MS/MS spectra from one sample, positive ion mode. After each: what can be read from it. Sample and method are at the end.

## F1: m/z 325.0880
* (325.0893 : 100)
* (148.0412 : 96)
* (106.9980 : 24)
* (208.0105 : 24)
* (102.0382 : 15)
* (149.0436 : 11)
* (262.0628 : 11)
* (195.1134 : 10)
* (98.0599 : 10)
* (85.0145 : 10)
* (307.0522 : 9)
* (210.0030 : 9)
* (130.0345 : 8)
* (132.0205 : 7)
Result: Best ion formula, uncertain: C11H21N2O5S2+. A better scan would help confirm this. Observed at 2.0 min.
Peaks: 98.0599 C5H8NO+ | 106.9980 C3H7S2+ | 148.0412 C5H10NO2S+ | 208.0105 C9H8N2S2+• | 210.0030 C9H8NOS2+ | 325.0893 C11H21N2O5S2+ precursor

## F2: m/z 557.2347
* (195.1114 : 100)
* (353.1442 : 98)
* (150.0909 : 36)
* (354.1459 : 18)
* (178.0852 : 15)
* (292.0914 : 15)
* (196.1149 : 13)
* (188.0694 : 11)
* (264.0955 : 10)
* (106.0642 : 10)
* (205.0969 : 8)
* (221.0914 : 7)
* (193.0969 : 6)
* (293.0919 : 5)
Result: Small ions: 150.0909 C9H12NO+, 106.0642 C7H8N+. No confident formula. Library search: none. Observed at 2.0 min.

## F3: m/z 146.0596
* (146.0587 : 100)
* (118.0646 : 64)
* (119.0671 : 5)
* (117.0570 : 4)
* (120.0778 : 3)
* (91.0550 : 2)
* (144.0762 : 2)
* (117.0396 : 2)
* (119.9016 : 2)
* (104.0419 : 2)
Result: Composition C9H8NO+; not identified further. A better scan would help confirm this. Observed at 2.0 min.
Peaks: 118.0646 C8H8N+ loss of CO | 146.0587 C9H8NO+ precursor

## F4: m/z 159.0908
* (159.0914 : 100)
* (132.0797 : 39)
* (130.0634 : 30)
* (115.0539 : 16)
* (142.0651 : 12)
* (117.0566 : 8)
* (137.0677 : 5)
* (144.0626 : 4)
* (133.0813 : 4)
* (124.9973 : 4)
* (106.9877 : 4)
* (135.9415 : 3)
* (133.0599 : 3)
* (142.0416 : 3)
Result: Ion C10H11N2+, likely [M+H]+ of C10H10N2; structure open. A better scan would help confirm this. Observed at 2.0 min.
Peaks: 115.0539 C9H7+ loss of CH4N2 | 117.0566 C8H7N+• | 132.0797 C9H10N+ loss of HCN | 142.0651 C10H8N+ loss of NH3 | 159.0914 C10H11N2+ precursor

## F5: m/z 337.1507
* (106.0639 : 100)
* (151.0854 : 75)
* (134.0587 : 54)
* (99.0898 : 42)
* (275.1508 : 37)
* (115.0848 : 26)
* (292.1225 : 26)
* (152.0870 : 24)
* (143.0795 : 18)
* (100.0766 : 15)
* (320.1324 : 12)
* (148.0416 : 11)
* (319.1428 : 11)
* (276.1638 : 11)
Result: Small ions: 106.0639 C7H8N+. No confident formula. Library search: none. Observed at 2.1 min.

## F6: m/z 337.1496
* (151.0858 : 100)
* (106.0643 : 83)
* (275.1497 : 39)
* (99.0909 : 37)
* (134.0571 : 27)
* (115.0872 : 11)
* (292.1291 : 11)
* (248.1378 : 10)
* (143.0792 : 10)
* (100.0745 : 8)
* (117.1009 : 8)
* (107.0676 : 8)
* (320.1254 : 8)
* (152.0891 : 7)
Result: Best ion formula, uncertain: C15H21N4O5+. Observed at 2.2 min.
Peaks: 99.0909 C5H11N2+ | 100.0745 C5H10NO+ | 106.0643 C7H8N+ | 117.1009 C5H13N2O+ | 151.0858 C8H11N2O+ | 248.1378 C13H18N3O2+ loss of C2H3NO3 | 275.1497 C14H19N4O2+ loss of CH2O3 | 292.1291 C14H18N3O4+ loss of CH3NO

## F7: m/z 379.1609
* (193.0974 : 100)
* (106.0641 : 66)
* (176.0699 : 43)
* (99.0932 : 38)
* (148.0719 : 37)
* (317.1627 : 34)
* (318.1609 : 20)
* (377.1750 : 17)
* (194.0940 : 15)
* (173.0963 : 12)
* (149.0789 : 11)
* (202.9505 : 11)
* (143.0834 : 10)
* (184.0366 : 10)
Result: Best ion formula, uncertain: C17H23N4O6+. A better scan would help confirm this. Observed at 2.2 min.

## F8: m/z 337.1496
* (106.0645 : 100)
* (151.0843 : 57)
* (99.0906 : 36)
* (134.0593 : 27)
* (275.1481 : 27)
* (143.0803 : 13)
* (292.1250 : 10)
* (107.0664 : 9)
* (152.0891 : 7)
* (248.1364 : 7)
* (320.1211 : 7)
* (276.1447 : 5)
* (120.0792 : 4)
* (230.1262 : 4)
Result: Best ion formula, uncertain: C15H21N4O5+. Observed at 2.2 min.
Peaks: 99.0906 C5H11N2+ | 106.0645 C7H8N+ | 120.0792 C8H10N+ | 134.0593 C8H8NO+ | 143.0803 C6H11N2O2+ | 230.1262 C13H16N3O+ | 275.1481 C14H19N4O2+ loss of CH2O3 | 320.1211 C15H18N3O5+ loss of NH3

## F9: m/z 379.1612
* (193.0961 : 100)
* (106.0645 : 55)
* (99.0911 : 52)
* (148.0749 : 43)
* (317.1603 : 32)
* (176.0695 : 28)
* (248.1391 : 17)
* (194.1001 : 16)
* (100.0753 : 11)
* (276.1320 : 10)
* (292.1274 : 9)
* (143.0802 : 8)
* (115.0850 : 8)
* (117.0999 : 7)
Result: Best ion formula, uncertain: C17H23N4O6+. Observed at 2.2 min.
Peaks: 99.0911 C5H11N2+ | 100.0753 C5H10NO+ | 106.0645 C7H8N+ | 115.0850 C5H11N2O+ | 143.0802 C6H11N2O2+ | 148.0749 C9H10NO+ | 176.0695 C10H10NO2+ | 193.0961 C10H13N2O2+ | 248.1391 C13H18N3O2+ | 276.1320 C14H18N3O3+ | 292.1274 C14H18N3O4+ loss of C3H5NO2 | 317.1603 C16H21N4O3+ loss of CH2O3

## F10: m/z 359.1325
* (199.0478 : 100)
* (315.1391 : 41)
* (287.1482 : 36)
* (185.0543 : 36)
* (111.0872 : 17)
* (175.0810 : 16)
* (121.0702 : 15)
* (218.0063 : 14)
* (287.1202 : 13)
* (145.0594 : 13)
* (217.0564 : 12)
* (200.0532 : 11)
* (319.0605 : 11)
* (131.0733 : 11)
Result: Small ions: 145.0594 C5H9N2O3+. No confident formula. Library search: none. Observed at 2.2 min.

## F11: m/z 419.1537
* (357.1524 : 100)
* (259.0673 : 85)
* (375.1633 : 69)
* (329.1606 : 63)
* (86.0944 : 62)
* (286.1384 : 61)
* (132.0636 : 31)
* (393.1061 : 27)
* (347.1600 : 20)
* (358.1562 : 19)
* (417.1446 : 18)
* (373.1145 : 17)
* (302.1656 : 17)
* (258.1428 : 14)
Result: Precursor loses CO2 to 375.1633. Tentative formulas, best first: C20H24FN4O3S+ 0.87. If right, neutral C20H23FN4O3S, [M+H]+. Under C20H24FN4O3S+: fragments: 375.1633 C19H24FN4OS+, 357.1524 C19H22FN4S+, 329.1606 C17H21N4O3+, 259.0673 C14H12FN2S+. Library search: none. Observed at 2.2 min.

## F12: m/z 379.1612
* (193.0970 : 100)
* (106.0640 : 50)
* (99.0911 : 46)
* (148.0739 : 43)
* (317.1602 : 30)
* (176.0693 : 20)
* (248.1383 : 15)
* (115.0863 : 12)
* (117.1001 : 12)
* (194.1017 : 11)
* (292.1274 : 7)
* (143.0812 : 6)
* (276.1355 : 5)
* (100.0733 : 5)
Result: Best ion formula, uncertain: C17H23N4O6+. Observed at 2.2 min.
Peaks: 99.0911 C5H11N2+ | 106.0640 C7H8N+ | 115.0863 C5H11N2O+ | 143.0812 C6H11N2O2+ | 176.0693 C10H10NO2+ | 193.0970 C10H13N2O2+ | 248.1383 C13H18N3O2+ | 292.1274 C14H18N3O4+ loss of C3H5NO2 | 317.1602 C16H21N4O3+ loss of CH2O3

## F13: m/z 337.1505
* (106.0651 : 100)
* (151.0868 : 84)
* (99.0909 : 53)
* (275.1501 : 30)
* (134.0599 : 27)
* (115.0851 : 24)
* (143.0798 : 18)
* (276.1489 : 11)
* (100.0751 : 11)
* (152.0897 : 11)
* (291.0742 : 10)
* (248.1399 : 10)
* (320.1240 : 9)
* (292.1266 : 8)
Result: Best ion formula, uncertain: C15H21N4O5+. Observed at 2.2 min.
Peaks: 99.0909 C5H11N2+ | 100.0751 C5H10NO+ | 106.0651 C7H8N+ | 115.0851 C5H11N2O+ | 134.0599 C8H8NO+ | 143.0798 C6H11N2O2+ | 151.0868 C8H11N2O+ | 275.1501 C14H19N4O2+ loss of CH2O3 | 292.1266 C14H18N3O4+ loss of CH3NO | 320.1240 C15H18N3O5+ loss of NH3

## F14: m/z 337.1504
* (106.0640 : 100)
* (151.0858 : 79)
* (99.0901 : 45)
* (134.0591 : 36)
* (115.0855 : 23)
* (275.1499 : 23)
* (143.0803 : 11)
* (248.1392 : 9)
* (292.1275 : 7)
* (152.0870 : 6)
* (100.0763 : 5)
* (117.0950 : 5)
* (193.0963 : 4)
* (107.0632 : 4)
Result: Best ion formula, uncertain: C15H21N4O5+. Observed at 2.2 min.
Peaks: 106.0640 C7H8N+ | 115.0855 C5H11N2O+ | 134.0591 C8H8NO+ | 143.0803 C6H11N2O2+ | 151.0858 C8H11N2O+ | 193.0963 C10H13N2O2+ | 248.1392 C13H18N3O2+ loss of C2H3NO3 | 275.1499 C14H19N4O2+ loss of CH2O3 | 292.1275 C14H18N3O4+ loss of CH3NO

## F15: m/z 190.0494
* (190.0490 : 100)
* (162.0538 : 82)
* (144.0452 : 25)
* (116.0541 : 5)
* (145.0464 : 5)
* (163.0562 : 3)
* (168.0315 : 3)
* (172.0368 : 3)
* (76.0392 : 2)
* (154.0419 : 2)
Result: Ion C10H8NO3+, likely [M+H]+ of C10H7NO3; structure open. A better scan would help confirm this. Observed at 2.2 min.
Peaks: 162.0538 C9H8NO2+ loss of CO | 190.0490 C10H8NO3+ precursor
Ranked candidates for C10H7NO3 [M+H]+: Kynurenic acid, O=C(O)c1cc(=O)c2ccccc2[nH]1 (0.28) | 8-hydroxy-2-quinolinecarboxylic acid, O=C(O)c1ccc2cccc(O)c2n1 (0.08) | something else (0.64)

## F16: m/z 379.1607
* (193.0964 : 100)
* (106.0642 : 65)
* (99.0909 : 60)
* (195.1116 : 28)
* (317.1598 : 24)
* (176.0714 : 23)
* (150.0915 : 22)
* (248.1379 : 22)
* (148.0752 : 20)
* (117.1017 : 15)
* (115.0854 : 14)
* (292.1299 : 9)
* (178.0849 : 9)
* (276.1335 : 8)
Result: Best ion formula, uncertain: C17H23N4O6+. Observed at 2.2 min.
Peaks: 99.0909 C5H11N2+ | 106.0642 C7H8N+ | 115.0854 C5H11N2O+ | 117.1017 C5H13N2O+ | 148.0752 C9H10NO+ | 150.0915 C9H12NO+ | 178.0849 C10H12NO2+ | 193.0964 C10H13N2O2+ | 195.1116 C10H15N2O2+ | 248.1379 C13H18N3O2+ | 276.1335 C14H18N3O3+ | 317.1598 C16H21N4O3+ loss of CH2O3

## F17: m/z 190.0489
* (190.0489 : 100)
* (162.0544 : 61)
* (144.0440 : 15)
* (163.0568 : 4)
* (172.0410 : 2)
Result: [M+H]+ of C10H7NO3, probably Kynurenic acid, O=C(O)c1cc(=O)c2ccccc2[nH]1. Likely class: Quinolines and derivatives. Observed at 2.2 min.
Peaks: 144.0440 C9H6NO+ loss of CH2O2 | 162.0544 C9H8NO2+ loss of CO | 190.0489 C10H8NO3+ precursor
Ranked candidates for C10H7NO3 [M+H]+: Kynurenic acid, O=C(O)c1cc(=O)c2ccccc2[nH]1 (0.79) | 8-hydroxy-2-quinolinecarboxylic acid, O=C(O)c1ccc2cccc(O)c2n1 (0.05) | something else (0.16)

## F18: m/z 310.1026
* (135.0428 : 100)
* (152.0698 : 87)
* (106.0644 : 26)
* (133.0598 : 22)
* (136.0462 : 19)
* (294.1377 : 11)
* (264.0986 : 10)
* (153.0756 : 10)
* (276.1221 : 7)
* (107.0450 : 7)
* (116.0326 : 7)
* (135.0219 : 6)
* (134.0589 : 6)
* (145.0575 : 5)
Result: Tentative formulas, best first: C13H16N3O6+ 0.85. If right, neutral C13H15N3O6, [M+H]+. Under C13H16N3O6+: fragment formulas: 152.0698 C8H10NO2+, 135.0428 C8H7O2+, 134.0589 C8H8NO+, 133.0598 C4H9N2O3+, 116.0326 C4H6NO3+, 107.0450 C2H7N2O3+, 106.0644 C7H8N+. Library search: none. Observed at 2.2 min.

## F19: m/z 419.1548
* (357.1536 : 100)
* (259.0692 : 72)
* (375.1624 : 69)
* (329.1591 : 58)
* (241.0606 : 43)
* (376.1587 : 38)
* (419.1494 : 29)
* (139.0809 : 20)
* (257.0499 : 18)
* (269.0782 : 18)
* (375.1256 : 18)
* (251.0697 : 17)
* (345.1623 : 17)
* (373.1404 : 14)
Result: Precursor loses CO2 to 375.1624. No confident formula. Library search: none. Observed at 2.2 min.

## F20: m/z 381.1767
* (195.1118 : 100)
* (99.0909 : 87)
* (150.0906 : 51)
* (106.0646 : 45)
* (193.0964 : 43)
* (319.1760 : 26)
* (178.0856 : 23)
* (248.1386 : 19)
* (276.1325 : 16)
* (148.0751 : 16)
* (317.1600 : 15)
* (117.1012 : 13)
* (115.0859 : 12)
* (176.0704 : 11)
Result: Ion C17H25N4O6+, likely [M+H]+ of C17H24N4O6; structure open. A better scan would help confirm this. Observed at 2.2 min.
Peaks: 99.0909 C5H11N2+ | 106.0646 C7H8N+ | 115.0859 C5H11N2O+ | 117.1012 C5H13N2O+ | 148.0751 C9H10NO+ | 150.0906 C9H12NO+ | 176.0704 C10H10NO2+ | 178.0856 C10H12NO2+ | 193.0964 C10H13N2O2+ | 195.1118 C10H15N2O2+ | 248.1386 C13H18N3O2+ | 276.1325 C14H18N3O3+ | 317.1600 C16H21N4O3+ loss of CH2O2 + H2O | 319.1760 C16H23N4O3+ loss of CH2O3
Ranked candidates for C17H24N4O6 [M+H]+: O=C1CCC(C(=O)NCC(=O)N2CCCC2C(=O)N2CCCC2C(=O)O)N1 (in silico) (0.15) | something else (0.85)

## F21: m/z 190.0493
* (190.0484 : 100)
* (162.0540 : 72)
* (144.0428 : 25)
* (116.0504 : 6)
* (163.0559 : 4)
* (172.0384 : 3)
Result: [M+H]+ of C10H7NO3, probably Kynurenic acid, O=C(O)c1cc(=O)c2ccccc2[nH]1. Likely class: Quinolines and derivatives. Observed at 2.2 min.
Peaks: 144.0428 C9H6NO+ loss of CH2O2 | 162.0540 C9H8NO2+ loss of CO | 190.0484 C10H8NO3+ precursor
Ranked candidates for C10H7NO3 [M+H]+: Kynurenic acid, O=C(O)c1cc(=O)c2ccccc2[nH]1 (0.79) | 8-hydroxy-2-quinolinecarboxylic acid, O=C(O)c1ccc2cccc(O)c2n1 (0.05) | something else (0.16)

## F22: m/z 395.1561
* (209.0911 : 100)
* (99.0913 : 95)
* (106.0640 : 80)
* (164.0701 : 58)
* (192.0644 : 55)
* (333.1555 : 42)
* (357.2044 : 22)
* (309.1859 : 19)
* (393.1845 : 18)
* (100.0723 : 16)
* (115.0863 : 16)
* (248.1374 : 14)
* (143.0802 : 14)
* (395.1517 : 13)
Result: Small ions: 143.0802 C6H11N2O2+, 115.0863 C5H11N2O+, 106.0640 C7H8N+, 99.0913 C5H11N2+. Tentative formulas, best first: C17H23N4O7+ 0.09. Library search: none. Observed at 2.2 min.

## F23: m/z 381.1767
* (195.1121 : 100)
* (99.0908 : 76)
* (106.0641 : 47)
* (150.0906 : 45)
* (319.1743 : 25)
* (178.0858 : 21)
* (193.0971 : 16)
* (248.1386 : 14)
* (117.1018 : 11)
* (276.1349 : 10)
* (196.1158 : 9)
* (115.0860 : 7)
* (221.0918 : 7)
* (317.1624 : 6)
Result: Ion C17H25N4O6+, likely [M+H]+ of C17H24N4O6; structure open. A better scan would help confirm this. Observed at 2.3 min.
Peaks: 99.0908 C5H11N2+ | 106.0641 C7H8N+ | 115.0860 C5H11N2O+ | 117.1018 C5H13N2O+ | 150.0906 C9H12NO+ | 178.0858 C10H12NO2+ | 193.0971 C10H13N2O2+ | 195.1121 C10H15N2O2+ | 221.0918 C11H13N2O3+ | 248.1386 C13H18N3O2+ | 319.1743 C16H23N4O3+ loss of CH2O3
Ranked candidates for C17H24N4O6 [M+H]+: O=C1CCC(C(=O)NCC(=O)N2CCCC2C(=O)N2CCCC2C(=O)O)N1 (in silico) (0.14) | something else (0.86)

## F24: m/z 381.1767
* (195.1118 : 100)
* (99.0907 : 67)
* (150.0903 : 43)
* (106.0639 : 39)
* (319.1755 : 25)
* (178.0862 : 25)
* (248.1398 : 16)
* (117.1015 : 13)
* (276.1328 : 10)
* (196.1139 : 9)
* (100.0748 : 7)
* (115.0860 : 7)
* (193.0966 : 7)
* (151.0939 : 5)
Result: Ion C17H25N4O6+, likely [M+H]+ of C17H24N4O6; structure open. A better scan would help confirm this. Observed at 2.3 min.
Peaks: 99.0907 C5H11N2+ | 100.0748 C5H10NO+ | 106.0639 C7H8N+ | 115.0860 C5H11N2O+ | 117.1015 C5H13N2O+ | 150.0903 C9H12NO+ | 178.0862 C10H12NO2+ | 193.0966 C10H13N2O2+ | 195.1118 C10H15N2O2+ | 248.1398 C15H20O3+• | 276.1328 C14H18N3O3+ | 319.1755 C16H23N4O3+ loss of CH2O3
Ranked candidates for C17H24N4O6 [M+H]+: O=C1CCC(C(=O)NCC(=O)N2CCCC2C(=O)N2CCCC2C(=O)O)N1 (in silico) (0.14) | something else (0.86)

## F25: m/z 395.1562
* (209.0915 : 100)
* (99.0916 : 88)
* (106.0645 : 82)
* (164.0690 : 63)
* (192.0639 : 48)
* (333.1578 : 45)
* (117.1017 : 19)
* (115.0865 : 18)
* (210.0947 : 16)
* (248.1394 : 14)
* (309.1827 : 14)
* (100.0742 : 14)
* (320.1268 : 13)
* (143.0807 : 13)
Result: Small ions: 143.0807 C6H11N2O2+, 117.1017 C5H13N2O+, 115.0865 C5H11N2O+, 106.0645 C7H8N+, 99.0916 C5H11N2+. No confident formula. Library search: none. Observed at 2.3 min.

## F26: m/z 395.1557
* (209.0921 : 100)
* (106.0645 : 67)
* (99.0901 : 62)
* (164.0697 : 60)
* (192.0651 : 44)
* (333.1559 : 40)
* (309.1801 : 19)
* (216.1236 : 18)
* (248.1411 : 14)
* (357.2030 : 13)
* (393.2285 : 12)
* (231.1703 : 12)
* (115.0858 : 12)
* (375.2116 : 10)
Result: Small ions: 115.0858 C5H11N2O+, 106.0645 C7H8N+. No confident formula. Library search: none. Observed at 2.3 min.

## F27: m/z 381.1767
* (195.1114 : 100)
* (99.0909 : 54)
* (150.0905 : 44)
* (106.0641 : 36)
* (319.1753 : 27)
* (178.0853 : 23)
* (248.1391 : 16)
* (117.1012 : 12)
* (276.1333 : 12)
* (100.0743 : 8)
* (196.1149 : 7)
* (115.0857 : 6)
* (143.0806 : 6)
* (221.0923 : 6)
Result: Best ion formula, uncertain: C17H25N4O6+. A better scan would help confirm this. Observed at 2.3 min.
Peaks: 99.0909 C5H11N2+ | 100.0743 C5H10NO+ | 106.0641 C7H8N+ | 115.0857 C5H11N2O+ | 117.1012 C5H13N2O+ | 143.0806 C6H11N2O2+ | 150.0905 C9H12NO+ | 178.0853 C10H12NO2+ | 195.1114 C10H15N2O2+ | 221.0923 C11H13N2O3+ | 248.1391 C13H18N3O2+ | 276.1333 C14H18N3O3+ | 319.1753 C16H23N4O3+ loss of CH2O3
Ranked candidates for C17H24N4O6 [M+H]+: O=C1CCC(C(=O)NCC(=O)N2CCCC2C(=O)N2CCCC2C(=O)O)N1 (in silico) (0.12) | something else (0.88)

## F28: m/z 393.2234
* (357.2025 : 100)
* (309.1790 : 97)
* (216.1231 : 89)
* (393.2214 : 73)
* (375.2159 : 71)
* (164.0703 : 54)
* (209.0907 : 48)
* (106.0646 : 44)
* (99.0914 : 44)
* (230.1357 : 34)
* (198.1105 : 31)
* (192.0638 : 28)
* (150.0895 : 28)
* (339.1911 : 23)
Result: Ion C17H33N2O8+, likely [M+H]+ of C17H32N2O8; structure open. Likely class: Carboxylic acids and derivatives. Observed at 2.3 min.
Peaks: 99.0914 C5H11N2+ | 106.0646 C7H8N+ | 164.0703 C9H10NO2+ | 192.0638 C10H10NO3+ | 198.1105 C10H16NO3+ | 209.0907 C10H13N2O3+ | 216.1231 C10H18NO4+ | 309.1790 C16H25N2O4+ loss of CH8O4 | 339.1911 C17H27N2O5+ loss of 3 H2O | 393.2214 C17H33N2O8+ precursor

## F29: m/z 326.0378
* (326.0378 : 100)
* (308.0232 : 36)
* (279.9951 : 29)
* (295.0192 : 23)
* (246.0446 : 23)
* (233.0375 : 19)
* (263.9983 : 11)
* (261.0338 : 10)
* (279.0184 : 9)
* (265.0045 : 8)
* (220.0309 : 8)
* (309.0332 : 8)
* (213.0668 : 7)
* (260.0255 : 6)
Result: Best ion formula, uncertain: C11H12N5O3S2+. Observed at 2.3 min.
Peaks: 246.0446 C10H8N5OS+ loss of CH4O2S | 260.0255 C7H10N5O2S2+ loss of C4H2O | 263.9983 C9H6N5OS2+ loss of C2H6O2 | 279.9951 C9H6N5O2S2+ loss of C2H6O | 295.0192 C10H9N5O2S2+• | 309.0332 C11H11N5O2S2+• | 326.0378 C11H12N5O3S2+ precursor

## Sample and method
Organism or sample type: Homo sapiens
Instrument: maXis impact HD
Material: stool (fecal swab)
Extract: 90% ethanol-water
Method: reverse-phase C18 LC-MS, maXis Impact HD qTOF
Dataset: American Gut Phase 1 - Metabolomics
Keywords: human, stool, fecal, metabolome
Repository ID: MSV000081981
